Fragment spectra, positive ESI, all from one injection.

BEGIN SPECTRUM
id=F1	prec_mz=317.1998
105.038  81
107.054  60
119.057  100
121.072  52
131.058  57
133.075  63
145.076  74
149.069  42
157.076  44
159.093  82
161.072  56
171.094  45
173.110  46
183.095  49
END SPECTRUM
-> Low-mass fragments fit 145.076 C9H9N2+. No formula scored well. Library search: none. tR 8.7 min.

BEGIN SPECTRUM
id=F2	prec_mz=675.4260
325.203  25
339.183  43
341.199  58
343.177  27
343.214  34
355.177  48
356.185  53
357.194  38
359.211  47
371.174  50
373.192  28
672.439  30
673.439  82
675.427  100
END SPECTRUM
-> No formula scored well. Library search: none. tR 8.5 min.

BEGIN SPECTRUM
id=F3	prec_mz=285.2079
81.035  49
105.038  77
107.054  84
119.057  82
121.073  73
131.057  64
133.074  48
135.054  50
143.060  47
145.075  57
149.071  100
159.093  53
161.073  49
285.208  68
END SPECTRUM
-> Low-mass fragments fit 145.075 C9H9N2+, 143.060 C9H7N2+. No formula scored well. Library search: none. tR 8.3 min.

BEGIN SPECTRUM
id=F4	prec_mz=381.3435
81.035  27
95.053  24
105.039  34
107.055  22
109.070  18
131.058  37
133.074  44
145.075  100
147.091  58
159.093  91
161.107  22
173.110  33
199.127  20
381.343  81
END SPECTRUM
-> Low-mass fragments fit 161.107 C10H13N2+. No formula scored well. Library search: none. tR 8.4 min.

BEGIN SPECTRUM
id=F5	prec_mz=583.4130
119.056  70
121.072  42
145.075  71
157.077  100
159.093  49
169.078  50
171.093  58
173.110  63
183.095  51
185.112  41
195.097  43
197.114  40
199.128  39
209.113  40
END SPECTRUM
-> No formula scored well. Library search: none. tR 8.4 min.

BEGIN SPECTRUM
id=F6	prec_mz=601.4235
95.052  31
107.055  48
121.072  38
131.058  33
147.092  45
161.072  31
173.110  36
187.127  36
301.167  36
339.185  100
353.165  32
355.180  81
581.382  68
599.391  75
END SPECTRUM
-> No formula scored well. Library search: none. tR 8.4 min.

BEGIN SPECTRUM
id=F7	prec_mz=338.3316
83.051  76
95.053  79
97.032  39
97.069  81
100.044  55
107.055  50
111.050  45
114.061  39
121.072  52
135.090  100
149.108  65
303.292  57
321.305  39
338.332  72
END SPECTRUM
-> Neutral losses: NH3 to 321.305. No formula scored well. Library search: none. tR 8.7 min.

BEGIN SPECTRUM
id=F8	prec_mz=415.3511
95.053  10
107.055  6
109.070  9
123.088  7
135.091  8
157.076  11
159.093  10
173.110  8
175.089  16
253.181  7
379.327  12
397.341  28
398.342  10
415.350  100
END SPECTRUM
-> No formula scored well. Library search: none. tR 8.6 min.

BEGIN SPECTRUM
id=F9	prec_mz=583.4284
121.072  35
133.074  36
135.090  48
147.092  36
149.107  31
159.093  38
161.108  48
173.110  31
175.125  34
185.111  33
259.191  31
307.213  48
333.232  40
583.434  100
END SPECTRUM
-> Low-mass fragments fit 149.107 C9H13N2+. No formula scored well. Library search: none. tR 8.5 min.

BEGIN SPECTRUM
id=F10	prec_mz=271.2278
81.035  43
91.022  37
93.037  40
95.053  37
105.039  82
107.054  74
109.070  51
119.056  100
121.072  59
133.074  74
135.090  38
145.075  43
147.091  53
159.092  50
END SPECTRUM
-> No formula scored well. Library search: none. tR 8.3 min.

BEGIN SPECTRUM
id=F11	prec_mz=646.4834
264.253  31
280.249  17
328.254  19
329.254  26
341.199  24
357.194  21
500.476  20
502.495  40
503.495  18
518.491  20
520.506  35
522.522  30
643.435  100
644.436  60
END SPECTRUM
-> No formula scored well. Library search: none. tR 8.6 min.

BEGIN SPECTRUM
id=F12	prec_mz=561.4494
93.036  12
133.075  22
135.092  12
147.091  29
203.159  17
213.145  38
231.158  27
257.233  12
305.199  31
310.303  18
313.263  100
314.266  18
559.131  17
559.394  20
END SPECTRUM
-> No formula scored well. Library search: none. tR 8.5 min.

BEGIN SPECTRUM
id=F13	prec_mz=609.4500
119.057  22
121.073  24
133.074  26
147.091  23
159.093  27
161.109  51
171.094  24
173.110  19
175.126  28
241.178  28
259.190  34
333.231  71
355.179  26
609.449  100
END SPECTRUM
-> No formula scored well. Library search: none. tR 8.7 min.

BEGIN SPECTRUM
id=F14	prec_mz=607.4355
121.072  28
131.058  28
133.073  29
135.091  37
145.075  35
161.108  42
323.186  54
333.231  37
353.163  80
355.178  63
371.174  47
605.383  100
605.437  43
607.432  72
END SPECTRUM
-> Low-mass fragments fit 161.108 C10H13N2+. No formula scored well. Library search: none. tR 8.5 min.

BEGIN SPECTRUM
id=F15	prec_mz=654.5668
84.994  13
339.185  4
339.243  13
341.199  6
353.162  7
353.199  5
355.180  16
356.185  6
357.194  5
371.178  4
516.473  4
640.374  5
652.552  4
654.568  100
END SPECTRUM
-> No formula scored well. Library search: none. tR 8.7 min.

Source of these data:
Organism: Sarcophyton glaucum
Instrument: maXis
Latitude and longitude as deposited: 7.54 N, 134.47 E
Genotype: clade D
Method: C18 reverse phase, ESI positive, maXis
Extract: dichloromethane-methanol (1:1)
Material: soft coral tissue, dried
Project: Sarcophyton coral samples from Palau
Keywords: coral
Repository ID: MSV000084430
